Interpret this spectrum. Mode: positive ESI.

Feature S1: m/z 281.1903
281.1908 100 C20H25O+ precursor
249.1492 38
175.1121 34 C12H15O+
133.1012 24 C10H13+
263.1796 24 C20H23+
121.1012 23 C9H13+
95.0856 23 C7H11+
221.1327 23 C17H17+
107.0857 22 C8H11+
119.0857 20 C9H11+
105.0702 18 C8H9+
109.1013 18 C8H13+
81.0701 17 C6H9+
147.1168 16 C11H15+
219.1747 15
171.1168 15 C13H15+
197.1329 15 C15H17+
189.1278 14 C13H17O+
93.0700 14 C7H9+
157.1012 13 C12H13+
143.0856 13 C11H11+
221.0639 13
Interpretation: Composition C20H25O+; not identified further. Eluted at 595 s.

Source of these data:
Source given for the study: Ocean Environmental Samples
Instrument: Q Exactive
Method: Q Exactive
Study: 220420 EcoHABMBARI0421 EnvMetabOrbi
